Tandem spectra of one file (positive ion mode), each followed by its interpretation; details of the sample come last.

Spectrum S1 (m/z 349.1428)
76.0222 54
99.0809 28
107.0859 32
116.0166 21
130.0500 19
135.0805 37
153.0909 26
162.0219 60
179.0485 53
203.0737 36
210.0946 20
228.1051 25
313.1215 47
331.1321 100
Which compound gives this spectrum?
Likely formula C14H24N2O6S ([M+H]+, ion C14H25N2O6S+). Class: Carboxylic acids and derivatives. Confidence 0.90. It comes off at 2.8 min.
Annotated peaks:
76.0222 C2H6NS+
99.0809 C6H11O+
107.0859 C8H11+
116.0166 C4H6NOS+
130.0500 C5H8NO3+
135.0805 C9H11O+
153.0909 C9H13O2+
162.0219 C5H8NO3S+
179.0485 C5H11N2O3S+
203.0737 C9H15O3S+
210.0946 C11H16NOS+
228.1051 C11H18NO2S+
313.1215 C14H21N2O4S+
331.1321 C14H23N2O5S+
Candidates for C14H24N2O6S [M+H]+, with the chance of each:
CCCCCC(=O)C(CC(=O)O)SCC(N)C(=O)NCC(=O)O (in silico) 10%
not listed 90%

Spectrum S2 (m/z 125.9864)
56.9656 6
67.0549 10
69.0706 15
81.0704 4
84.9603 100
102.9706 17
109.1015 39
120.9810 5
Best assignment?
Likely calcium adduct ion: CaC3H4NO2+. Confidence 0.79. It comes off at 2.8 min.

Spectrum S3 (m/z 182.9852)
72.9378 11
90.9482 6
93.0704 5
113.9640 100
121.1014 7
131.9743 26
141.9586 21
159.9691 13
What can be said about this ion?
Reads as inorganic or metal-containing ion. Confidence 0.80. It comes off at 2.8 min.

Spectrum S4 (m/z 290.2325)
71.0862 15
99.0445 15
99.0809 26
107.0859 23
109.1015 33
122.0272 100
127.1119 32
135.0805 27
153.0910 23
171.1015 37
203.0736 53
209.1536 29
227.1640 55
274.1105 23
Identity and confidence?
Likely formula C15H28O4 ([M+NH4]+, ion C15H32NO4+). Confidence 0.83. It comes off at 2.8 min.
Annotated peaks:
71.0862 C5H11+
99.0445 C5H7O2+
99.0809 C6H11O+
107.0859 C8H11+
109.1015 C8H13+
127.1119 C8H15O+
135.0805 C9H11O+
153.0910 C9H13O2+
209.1536 C13H21O2+
227.1640 C13H23O3+

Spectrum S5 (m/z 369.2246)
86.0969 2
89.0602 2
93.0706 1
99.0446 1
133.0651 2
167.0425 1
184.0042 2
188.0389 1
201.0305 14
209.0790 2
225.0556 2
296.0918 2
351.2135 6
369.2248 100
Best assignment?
Low-mass fragments fit 99.0446 C5H7O2+, 89.0602 C4H9O2+, 86.0969 C5H12N+. It comes off at 2.8 min.

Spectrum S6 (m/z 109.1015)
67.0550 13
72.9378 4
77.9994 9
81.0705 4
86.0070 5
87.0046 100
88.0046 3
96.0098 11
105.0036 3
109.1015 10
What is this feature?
Composition C8H13+; not identified further. A better scan would help confirm this. Some main peaks are unassigned, so the spectrum may be mixed. It comes off at 2.8 min.

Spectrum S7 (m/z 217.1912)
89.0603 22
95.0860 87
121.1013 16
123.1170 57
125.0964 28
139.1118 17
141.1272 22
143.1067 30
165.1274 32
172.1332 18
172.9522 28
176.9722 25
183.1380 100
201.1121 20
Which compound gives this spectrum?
Best ion formula, uncertain: C11H25N2O2+. This ion alone may not settle the call. Confidence 0.80. It comes off at 2.9 min.
Annotated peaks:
95.0860 C7H11+
121.1013 C9H13+
123.1170 C9H15+
125.0964 C8H13O+
139.1118 C9H15O+
141.1272 C9H17O+
143.1067 C8H15O2+
172.1332 C9H18NO2+

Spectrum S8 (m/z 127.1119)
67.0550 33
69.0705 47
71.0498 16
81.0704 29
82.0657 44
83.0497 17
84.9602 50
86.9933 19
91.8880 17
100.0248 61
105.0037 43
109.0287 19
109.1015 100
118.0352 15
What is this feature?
Composition C8H15O+; not identified further. Some main peaks are unassigned, so the spectrum may be mixed. It comes off at 2.9 min.

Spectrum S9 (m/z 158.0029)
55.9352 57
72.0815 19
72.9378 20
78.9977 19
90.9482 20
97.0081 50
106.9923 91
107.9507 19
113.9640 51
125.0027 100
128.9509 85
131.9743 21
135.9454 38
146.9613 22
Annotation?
Likely iron adduct ion: FeC5H10O2+. A better scan would help confirm this. Confidence 0.95. It comes off at 2.9 min.

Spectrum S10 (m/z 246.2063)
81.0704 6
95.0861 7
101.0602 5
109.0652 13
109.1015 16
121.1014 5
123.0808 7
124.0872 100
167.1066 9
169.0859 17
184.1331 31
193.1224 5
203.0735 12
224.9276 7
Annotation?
Best ion formula, uncertain: C13H28NO3+. A better scan would help confirm this. It comes off at 2.9 min.

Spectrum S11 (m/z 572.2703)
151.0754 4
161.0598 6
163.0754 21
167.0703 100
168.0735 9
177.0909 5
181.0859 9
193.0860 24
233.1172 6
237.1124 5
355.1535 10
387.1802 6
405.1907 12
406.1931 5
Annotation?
Tentatively Ssioriside, COc1cc(CC(CO)C(COC2OCC(O)C(O)C2O)Cc2cc(OC)c(O)c(OC)c2)cc(OC)c1O or a related isomer (C27H38O12, [M+NH4]+). Confidence 0.68. It comes off at 2.9 min.
Annotated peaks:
151.0754 C9H11O2+
161.0598 C10H9O2+
163.0754 C10H11O2+
167.0703 C9H11O3+
177.0909 C11H13O2+
181.0859 C10H13O3+
193.0860 C11H13O3+
233.1172 C14H17O3+
237.1124 C13H17O4+
405.1907 C22H29O7+
Candidates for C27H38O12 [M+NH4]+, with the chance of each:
Ssioriside, COc1cc(CC(CO)C(COC2OCC(O)C(O)C2O)Cc2cc(OC)c(O)c(OC)c2)cc(OC)c1O 68%
not listed 32%

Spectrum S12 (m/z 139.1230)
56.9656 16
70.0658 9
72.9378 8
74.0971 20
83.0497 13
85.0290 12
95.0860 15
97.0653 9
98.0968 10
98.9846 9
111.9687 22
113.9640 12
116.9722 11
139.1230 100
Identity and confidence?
Best ion formula, uncertain: C8H15N2+. This spectrum alone may not be enough to confirm it. It comes off at 2.9 min.

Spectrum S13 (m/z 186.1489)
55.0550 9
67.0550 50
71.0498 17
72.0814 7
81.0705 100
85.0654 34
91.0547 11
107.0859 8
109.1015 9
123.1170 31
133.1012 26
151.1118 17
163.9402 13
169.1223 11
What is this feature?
Likely formula C10H16O2 ([M+NH4]+, ion C10H20NO2+). Confidence 0.80. It comes off at 3.0 min.
Annotated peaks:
55.0550 C4H7+
67.0550 C5H7+
71.0498 C4H7O+
81.0705 C6H9+
85.0654 C5H9O+
91.0547 C7H7+
107.0859 C8H11+
109.1015 C8H13+
123.1170 C9H15+
133.1012 C10H13+
151.1118 C10H15O+
169.1223 C10H17O2+

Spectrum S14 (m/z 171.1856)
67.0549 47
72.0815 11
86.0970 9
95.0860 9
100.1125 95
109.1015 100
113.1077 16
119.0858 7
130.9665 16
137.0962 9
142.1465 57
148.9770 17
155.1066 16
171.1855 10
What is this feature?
Likely formula C10H22N2 ([M+H]+, ion C10H23N2+). Confidence 0.84. It comes off at 3.0 min.
Annotated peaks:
67.0549 C5H7+
72.0815 C4H10N+
86.0970 C5H12N+
100.1125 C6H14N+
113.1077 C6H13N2+
171.1855 C10H23N2+ (precursor)

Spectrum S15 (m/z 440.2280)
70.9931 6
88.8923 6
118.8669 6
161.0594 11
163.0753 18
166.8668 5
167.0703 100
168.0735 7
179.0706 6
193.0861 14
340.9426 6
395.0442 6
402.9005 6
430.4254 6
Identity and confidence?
Likely formula C22H30O8 ([M+NH4]+, ion C22H34NO8+). A better scan would help confirm this. Confidence 0.76. It comes off at 3.0 min.
Annotated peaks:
161.0594 C10H9O2+
163.0753 C10H11O2+
167.0703 C9H11O3+
179.0706 C10H11O3+
193.0861 C11H13O3+
Candidates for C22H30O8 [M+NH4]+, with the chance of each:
5,5'-Dimethoxysecoisolariciresinol, COc1cc(CC(CO)C(CO)Cc2cc(OC)c(O)c(OC)c2)cc(OC)c1O 17%
not listed 83%

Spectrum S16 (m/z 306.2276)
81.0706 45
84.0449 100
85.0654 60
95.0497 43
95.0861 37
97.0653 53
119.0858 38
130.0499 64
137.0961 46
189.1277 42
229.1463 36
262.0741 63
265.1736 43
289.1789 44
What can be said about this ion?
Best ion formula, uncertain: C15H32NO5+. A better scan would help confirm this. Confidence 0.73. It comes off at 3.0 min.
Annotated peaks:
81.0706 C6H9+
84.0449 C4H6NO+
85.0654 C5H9O+
95.0497 C6H7O+
95.0861 C7H11+
97.0653 C6H9O+
119.0858 C9H11+
130.0499 C5H8NO3+
137.0961 C9H13O+
189.1277 C13H17O+

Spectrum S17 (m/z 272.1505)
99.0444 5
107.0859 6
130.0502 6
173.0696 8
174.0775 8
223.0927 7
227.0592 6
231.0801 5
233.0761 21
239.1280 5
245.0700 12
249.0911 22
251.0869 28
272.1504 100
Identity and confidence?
Low-mass fragments fit 174.0775 C8H8N5+, 130.0502 C5H8NO3+, 107.0859 C8H11+, 99.0444 C5H7O2+. It comes off at 3.0 min.

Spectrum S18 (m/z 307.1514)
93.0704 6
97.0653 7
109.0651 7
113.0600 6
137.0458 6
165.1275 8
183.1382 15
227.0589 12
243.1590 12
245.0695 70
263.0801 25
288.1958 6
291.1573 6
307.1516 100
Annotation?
Likely formula C15H24O5 ([M+Na]+, ion C15H24NaO5+). It comes off at 3.0 min.

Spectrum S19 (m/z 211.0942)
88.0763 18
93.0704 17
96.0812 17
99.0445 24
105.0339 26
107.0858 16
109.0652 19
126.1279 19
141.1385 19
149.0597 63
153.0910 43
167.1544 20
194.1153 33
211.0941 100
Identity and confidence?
Low-mass fragments fit 99.0445 C5H7O2+, 88.0763 C4H10NO+. It comes off at 3.0 min.

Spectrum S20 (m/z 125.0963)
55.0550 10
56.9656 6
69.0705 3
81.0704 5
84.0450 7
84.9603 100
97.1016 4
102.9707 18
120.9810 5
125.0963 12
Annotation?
Likely formula C8H12O ([M+H]+, ion C8H13O+). Some main peaks are unassigned, so the spectrum may be mixed. It comes off at 3.1 min.

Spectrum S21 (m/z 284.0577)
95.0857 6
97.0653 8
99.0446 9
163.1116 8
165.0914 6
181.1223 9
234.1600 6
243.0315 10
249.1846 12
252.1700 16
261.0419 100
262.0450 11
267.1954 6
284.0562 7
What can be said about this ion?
Low-mass fragments fit 165.0914 C10H13O2+, 99.0446 C5H7O2+, 97.0653 C6H9O+, 95.0857 C7H11+. It comes off at 3.1 min.

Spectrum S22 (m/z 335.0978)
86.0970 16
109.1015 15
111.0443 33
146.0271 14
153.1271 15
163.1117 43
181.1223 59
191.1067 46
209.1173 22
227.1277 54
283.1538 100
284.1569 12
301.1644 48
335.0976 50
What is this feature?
Low-mass fragments fit 111.0443 C6H7O2+, 109.1015 C8H13+, 86.0970 C5H12N+. It comes off at 3.1 min.

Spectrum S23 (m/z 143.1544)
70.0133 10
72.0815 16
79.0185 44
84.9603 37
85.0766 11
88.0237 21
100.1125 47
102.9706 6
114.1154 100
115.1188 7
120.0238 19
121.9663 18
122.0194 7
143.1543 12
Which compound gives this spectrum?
Likely formula C8H18N2 ([M+H]+, ion C8H19N2+). Confidence 0.81. It comes off at 3.1 min.
Annotated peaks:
72.0815 C4H10N+
85.0766 C4H9N2+
100.1125 C6H14N+
143.1543 C8H19N2+ (precursor)

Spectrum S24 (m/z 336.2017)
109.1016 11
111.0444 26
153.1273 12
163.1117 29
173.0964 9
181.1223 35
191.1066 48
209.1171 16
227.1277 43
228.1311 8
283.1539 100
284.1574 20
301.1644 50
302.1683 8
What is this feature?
Tentatively the lipid MG 12:2;O3 (C15H26O7, [M+NH4]+). Confidence 0.51. It comes off at 3.1 min.
Annotated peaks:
109.1016 C8H13+
111.0444 C6H7O2+
153.1273 C10H17O+
163.1117 C11H15O+
173.0964 C12H13O+
181.1223 C11H17O2+
191.1066 C12H15O2+
209.1171 C12H17O3+
227.1277 C12H19O4+
283.1539 C15H23O5+
301.1644 C15H25O6+

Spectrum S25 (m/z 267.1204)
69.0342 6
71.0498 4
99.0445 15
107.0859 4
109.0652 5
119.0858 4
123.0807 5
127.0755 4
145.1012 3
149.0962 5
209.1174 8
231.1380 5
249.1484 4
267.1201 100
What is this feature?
Best ion formula, uncertain: C12H20NaO5+. Confidence 0.56. It comes off at 3.1 min.
Annotated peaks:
69.0342 C4H5O+
71.0498 C4H7O+
99.0445 C5H7O2+
107.0859 C8H11+
109.0652 C7H9O+
119.0858 C9H11+
123.0807 C8H11O+
127.0755 C7H11O2+
145.1012 C11H13+
149.0962 C10H13O+
209.1174 C12H17O3+
267.1201 C12H20NaO5+ (precursor)

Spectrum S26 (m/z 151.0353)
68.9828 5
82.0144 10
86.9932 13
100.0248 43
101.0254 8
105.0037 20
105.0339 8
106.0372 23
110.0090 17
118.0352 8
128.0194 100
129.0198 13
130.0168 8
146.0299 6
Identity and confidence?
Likely magnesium adduct ion: MgC5H7N2O2+. Confidence 0.79. It comes off at 3.2 min.

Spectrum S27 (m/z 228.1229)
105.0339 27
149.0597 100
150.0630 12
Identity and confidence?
[M+NH4]+ of C11H14O4, probably 2-(2-Hydroxyethoxy)ethyl benzoate, O=C(OCCOCCO)c1ccccc1. Confidence 0.82. It comes off at 3.2 min.
Annotated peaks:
105.0339 C7H5O+ benzoyl
149.0597 C9H9O2+ (*CCOC(=O)c1ccccc1)
Candidates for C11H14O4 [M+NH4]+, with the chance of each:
2-(2-Hydroxyethoxy)ethyl benzoate, O=C(OCCOCCO)c1ccccc1 82%
not listed 18%

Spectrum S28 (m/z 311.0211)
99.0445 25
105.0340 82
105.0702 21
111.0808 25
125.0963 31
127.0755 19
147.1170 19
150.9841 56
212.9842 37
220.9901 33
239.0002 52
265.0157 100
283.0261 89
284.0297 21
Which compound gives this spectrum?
Mass differences fit CO to 283.0261, CH2O2 to 265.0157. Low-mass fragments fit 105.0702 C8H9+, 99.0445 C5H7O2+. It comes off at 3.2 min.

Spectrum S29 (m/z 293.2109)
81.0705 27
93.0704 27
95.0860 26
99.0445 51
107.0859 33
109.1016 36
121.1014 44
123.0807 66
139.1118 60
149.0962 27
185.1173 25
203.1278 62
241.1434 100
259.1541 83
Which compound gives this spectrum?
Composition C18H29O3+; not identified further. Confidence 1.00. It comes off at 3.2 min.
Annotated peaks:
81.0705 C6H9+
93.0704 C7H9+
95.0860 C7H11+
99.0445 C5H7O2+
107.0859 C8H11+
109.1016 C8H13+
121.1014 C9H13+
123.0807 C8H11O+
139.1118 C9H15O+
149.0962 C10H13O+
185.1173 C10H17O3+

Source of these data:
Species: Homo sapiens
Instrument: Q Exactive
Study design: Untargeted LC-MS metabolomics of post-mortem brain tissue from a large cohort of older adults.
Material: brain tissue
Data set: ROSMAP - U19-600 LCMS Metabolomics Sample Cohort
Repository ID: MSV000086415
